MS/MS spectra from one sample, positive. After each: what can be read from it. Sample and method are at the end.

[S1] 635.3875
87.0442, 24 [C4H7O2+]
89.0597, 88 [C4H9O2+ (*CCOCCO)]
131.0695, 12 [C6H11O3+]
133.0856, 100 [C6H13O3+ (*CCOCCOCCO)]
155.0700, 19 [C8H11O3+]
175.0977, 11
177.1121, 64 [C8H17O4+ (*CCOCCOCCOCCO)]
178.1138, 13
182.0808, 13
183.0847, 11
197.0886, 8
221.1394, 15
223.1513, 9
245.0997, 8
262.1436, 8
276.0919, 10
308.1657, 11
309.1669, 11
309.1969, 8
321.8407, 8
327.2243, 8
328.2304, 10
372.0085, 8
372.2239, 10
397.0612, 10
426.9662, 8
441.2835, 9
510.5151, 8
520.1706, 9
547.2027, 9
547.3413, 12
568.1715, 10
572.2265, 9
597.3544, 8
633.2519, 8
635.3922, 31
Which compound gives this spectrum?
Likely HO-PEG14-OH, OCCOCCOCCOCCOCCOCCOCCOCCOCCOCCOCCOCCOCCOCCO (C28H58O15, [M+H]+). Likely class: Organooxygen compounds. A better scan would help confirm this. tR 1.9 min.
Possible structures for C28H58O15 [M+H]+ (probability): HO-PEG14-OH, OCCOCCOCCOCCOCCOCCOCCOCCOCCOCCOCCOCCOCCOCCO, p=74%; none of these, p=26%

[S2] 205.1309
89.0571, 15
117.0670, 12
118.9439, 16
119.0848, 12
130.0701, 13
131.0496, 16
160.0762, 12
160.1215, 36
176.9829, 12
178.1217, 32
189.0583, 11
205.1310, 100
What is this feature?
Best ion formula, uncertain: C10H18N2NaO+. A better scan would help confirm this. tR 1.7 min.

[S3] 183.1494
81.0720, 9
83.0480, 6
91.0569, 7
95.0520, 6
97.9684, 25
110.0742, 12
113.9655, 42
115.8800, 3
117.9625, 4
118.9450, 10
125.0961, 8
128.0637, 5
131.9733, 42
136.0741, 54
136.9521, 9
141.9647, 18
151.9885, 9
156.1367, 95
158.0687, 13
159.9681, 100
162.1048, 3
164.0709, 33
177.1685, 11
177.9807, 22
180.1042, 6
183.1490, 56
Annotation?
Ion formula C10H19N2O+; adduct and structure open. A better scan would help confirm this. Some main peaks are unassigned, so the spectrum may be mixed. tR 1.7 min.

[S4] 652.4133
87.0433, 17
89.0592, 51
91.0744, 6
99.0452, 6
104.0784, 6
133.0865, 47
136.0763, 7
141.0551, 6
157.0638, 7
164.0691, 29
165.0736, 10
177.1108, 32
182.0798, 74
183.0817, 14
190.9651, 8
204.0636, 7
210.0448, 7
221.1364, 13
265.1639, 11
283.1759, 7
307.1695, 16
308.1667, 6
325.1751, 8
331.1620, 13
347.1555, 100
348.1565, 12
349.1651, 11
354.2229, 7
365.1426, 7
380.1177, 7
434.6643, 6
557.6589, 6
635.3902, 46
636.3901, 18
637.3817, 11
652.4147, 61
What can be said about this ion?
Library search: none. Formula: undetermined. By mass alone: 89.0592 C4H9O2+, 87.0433 C4H7O2+. tR 1.9 min.

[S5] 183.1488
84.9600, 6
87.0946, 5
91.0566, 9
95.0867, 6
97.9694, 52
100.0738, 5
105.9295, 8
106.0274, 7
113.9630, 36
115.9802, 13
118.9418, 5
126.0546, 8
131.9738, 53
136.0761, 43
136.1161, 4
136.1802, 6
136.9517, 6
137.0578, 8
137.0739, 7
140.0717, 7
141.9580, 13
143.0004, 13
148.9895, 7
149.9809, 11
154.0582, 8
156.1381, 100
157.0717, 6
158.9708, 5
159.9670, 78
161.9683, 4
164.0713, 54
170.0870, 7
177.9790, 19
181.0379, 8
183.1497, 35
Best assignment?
Best ion formula, uncertain: C10H19N2O+. Some main peaks are unassigned, so the spectrum may be mixed. tR 1.8 min.

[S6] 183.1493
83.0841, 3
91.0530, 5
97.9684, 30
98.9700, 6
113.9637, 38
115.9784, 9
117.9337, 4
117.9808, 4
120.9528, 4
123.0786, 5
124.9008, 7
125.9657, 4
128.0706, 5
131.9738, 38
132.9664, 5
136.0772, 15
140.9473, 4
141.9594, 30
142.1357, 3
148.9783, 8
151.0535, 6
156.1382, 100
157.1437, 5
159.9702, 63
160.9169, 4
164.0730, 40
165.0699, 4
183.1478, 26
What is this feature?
Ion C10H19N2O+, likely [M+H]+ of C10H18N2O; structure open. Some main peaks are unassigned, so the spectrum may be mixed. tR 1.8 min.

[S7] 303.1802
107.0869, 9
109.0899, 4
115.0760, 63 [C6H11O2+]
119.0861, 16 [C9H11+]
121.0331, 5
121.1005, 5 [C9H13+]
134.0454, 4
142.0852, 3
144.1381, 3
149.0958, 4
159.1170, 30 [C12H15+]
162.1343, 4
163.1112, 10 [C11H15O+]
166.0512, 4
185.1330, 5 [C14H17+]
193.1362, 3
203.1429, 100 [C14H19O+]
204.1448, 22
221.1559, 42
222.1586, 13
223.1726, 6
239.1631, 9 [C14H23O3+ (CH2O2 + H2O lost)]
241.1211, 3
255.0519, 3
256.2055, 4
257.9769, 7
262.1293, 3
263.8983, 3
267.1517, 3
285.2135, 3
296.6848, 3
301.1146, 5
Which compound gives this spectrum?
Best ion formula, uncertain: C15H27O6+. A better scan would help confirm this. tR 1.9 min.

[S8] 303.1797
81.0675, 4
94.0767, 3
95.0841, 6
105.0706, 8 [C8H9+]
115.0740, 59
117.0702, 3
119.0856, 56 [C9H11+]
121.1026, 11
123.0805, 4
125.0905, 3
129.0699, 4
131.0873, 10
133.0808, 3
133.1002, 4 [C10H13+]
144.0914, 8
145.0988, 3
159.1165, 59 [C12H15+]
160.1185, 10
161.1319, 9 [C12H17+]
163.1094, 9
203.1428, 100 [C14H19O+]
204.1456, 13
221.1529, 30 [C14H21O2+ (CH6O4 lost)]
222.1545, 11
231.1357, 12
249.1511, 7
267.1564, 6
297.1379, 3
Which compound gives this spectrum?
Best ion formula, uncertain: C15H27O6+. A better scan would help confirm this. tR 1.8 min.

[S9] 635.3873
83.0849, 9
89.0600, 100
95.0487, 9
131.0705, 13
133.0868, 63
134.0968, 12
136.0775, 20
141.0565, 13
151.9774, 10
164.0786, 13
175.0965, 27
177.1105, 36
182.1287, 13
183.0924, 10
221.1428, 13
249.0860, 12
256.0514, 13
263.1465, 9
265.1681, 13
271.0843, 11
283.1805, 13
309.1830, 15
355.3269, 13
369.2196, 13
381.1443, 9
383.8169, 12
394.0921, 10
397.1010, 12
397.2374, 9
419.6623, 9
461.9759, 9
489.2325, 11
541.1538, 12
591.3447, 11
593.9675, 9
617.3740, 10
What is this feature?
Best ion formula, uncertain: C28H59O15+. A better scan would help confirm this. tR 1.9 min.

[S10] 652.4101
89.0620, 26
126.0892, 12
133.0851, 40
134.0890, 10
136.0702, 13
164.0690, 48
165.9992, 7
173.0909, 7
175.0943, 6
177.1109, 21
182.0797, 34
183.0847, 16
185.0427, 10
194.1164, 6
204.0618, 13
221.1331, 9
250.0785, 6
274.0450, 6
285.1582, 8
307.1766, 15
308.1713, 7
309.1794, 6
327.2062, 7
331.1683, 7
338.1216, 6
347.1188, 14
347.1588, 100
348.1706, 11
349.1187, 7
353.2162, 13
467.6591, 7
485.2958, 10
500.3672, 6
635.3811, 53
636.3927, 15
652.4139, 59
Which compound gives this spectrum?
Ion formula C28H62NO15+; adduct and structure open. A better scan would help confirm this. tR 1.8 min.

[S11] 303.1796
81.0712, 5
85.0631, 4
85.1019, 4 [C6H13+]
94.0740, 3
115.0745, 57 [C6H11O2+]
116.0755, 7
117.0743, 3
119.0854, 35 [C9H11+]
120.0901, 7
121.0990, 8
130.0675, 4
131.0851, 4 [C10H11+]
133.0649, 4
133.1021, 10
141.0678, 6
144.0916, 6
159.1177, 61
160.1163, 12
161.1320, 8 [C12H17+]
163.1116, 15 [C11H15O+]
175.1496, 12
183.1204, 4
193.1494, 4
195.9823, 3
198.1388, 3
203.1424, 100 [C14H19O+]
204.0257, 3
204.1443, 14
221.1521, 29
239.1667, 4
249.1512, 9
250.1503, 5
267.1582, 5 [C15H23O4+ (2 H2O lost)]
278.1982, 3
298.1513, 4
301.1518, 5
Best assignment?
Best ion formula, uncertain: C15H27O6+. A better scan would help confirm this. tR 1.9 min.

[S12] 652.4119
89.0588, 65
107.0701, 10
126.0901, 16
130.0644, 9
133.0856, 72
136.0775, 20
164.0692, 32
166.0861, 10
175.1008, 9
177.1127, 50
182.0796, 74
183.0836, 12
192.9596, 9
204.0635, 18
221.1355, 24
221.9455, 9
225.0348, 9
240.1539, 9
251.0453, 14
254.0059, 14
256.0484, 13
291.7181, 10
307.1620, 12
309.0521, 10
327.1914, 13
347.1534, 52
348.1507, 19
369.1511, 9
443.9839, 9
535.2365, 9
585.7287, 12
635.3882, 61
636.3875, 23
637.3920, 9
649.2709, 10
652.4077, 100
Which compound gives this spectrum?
Ion formula C28H62NO15+; adduct and structure open. A better scan would help confirm this. tR 1.9 min.

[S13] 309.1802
83.0850, 40 [C6H11+]
86.0951, 10
97.0406, 7
121.0642, 7 [C8H9O+]
124.0753, 7 [C7H10NO+]
126.0933, 27
131.0856, 7 [C10H11+]
136.0775, 14
138.0907, 16 [C8H12NO+]
158.1237, 6
161.0976, 6
164.0687, 8
165.0519, 13
166.0883, 28
167.0032, 7
168.0838, 7
169.0720, 7
171.0300, 5
182.0793, 7
182.1143, 7
183.0742, 7
188.2378, 10
192.9735, 9
200.0777, 7
203.9379, 6
211.1661, 8
223.1596, 8
233.0600, 6
240.0501, 9
245.0352, 7
257.1292, 9
262.1159, 5
290.1483, 6
291.1700, 100 [C16H23N2O3+ (H2O lost)]
292.1778, 15 [C16H24N2O3+•]
295.1315, 10
Identity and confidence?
Ion C16H25N2O4+, likely [M+H]+ of C16H24N2O4; structure open. tR 1.6 min.

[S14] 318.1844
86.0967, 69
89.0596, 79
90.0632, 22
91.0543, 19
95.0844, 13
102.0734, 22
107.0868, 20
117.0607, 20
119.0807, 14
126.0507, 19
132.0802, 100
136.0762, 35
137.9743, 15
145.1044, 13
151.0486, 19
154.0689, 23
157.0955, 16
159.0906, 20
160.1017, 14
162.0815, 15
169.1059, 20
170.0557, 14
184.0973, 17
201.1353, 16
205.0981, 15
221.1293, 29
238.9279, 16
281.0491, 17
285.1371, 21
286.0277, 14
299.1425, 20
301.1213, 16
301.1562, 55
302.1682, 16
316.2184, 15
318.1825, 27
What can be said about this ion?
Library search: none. Tentative formulas, best first: C14H28N3O3S+ (score 0.64, explains 42%). The first would be C14H27N3O3S as [M+H]+. If C14H28N3O3S+: fragment formulas: 184.0973 C9H14NO3+, 170.0557 C6H8N3O3+, 159.0906 C10H11N2+, 154.0689 C8H12NS+, 145.1044 C8H17S+, 136.0762 C8H10NO+, 132.0802 C9H10N+, 119.0807 C4H11N2O2+, 91.0543 C7H7+, 86.0967 C5H12N+. tR 1.8 min.

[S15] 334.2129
83.0856, 4 [C6H11+]
124.0387, 56 [C6H6NO2+]
125.0423, 3
152.0704, 100 [C8H10NO2+]
153.0750, 7
177.1027, 4 [C10H13N2O+]
246.0520, 4
272.0925, 6
291.1536, 4
304.1206, 3
332.2093, 10
Best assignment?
Ion C18H28N3O3+, likely [M+H]+ of C18H27N3O3; structure open. A better scan would help confirm this. tR 1.7 min.

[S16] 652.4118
89.0600, 46 [C4H9O2+]
90.0650, 11
94.0650, 7
133.0857, 45 [C6H13O3+]
136.0779, 24
164.0694, 50 [C9H10NO2+]
165.0703, 6
177.1088, 17
182.0386, 7
182.0820, 33
183.0837, 6
204.1000, 7
209.0639, 6
217.0379, 6
219.1187, 6
221.1363, 18
223.1662, 10
233.0758, 6
239.0885, 7
253.0501, 6 [C15H9O4+]
257.0414, 6
265.1648, 6 [C12H25O6+]
289.1671, 7
307.1634, 35
309.2091, 6
325.1820, 7
343.0742, 7
347.1560, 100 [C15H25NO8+•]
348.1584, 21
348.6577, 6
415.2433, 8
552.7509, 8
585.5889, 7
635.3890, 38
636.3881, 14
652.4118, 51 [C28H62NO15+ (precursor)]
Which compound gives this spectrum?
Best ion formula, uncertain: C28H62NO15+. A better scan would help confirm this. tR 1.9 min.

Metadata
Sample origin: Homo sapiens
Mass spectrometer: maXis
Material: feces (swab extract)
Extract: 90% ethanol
Title: AMG 500 09202016
Tags: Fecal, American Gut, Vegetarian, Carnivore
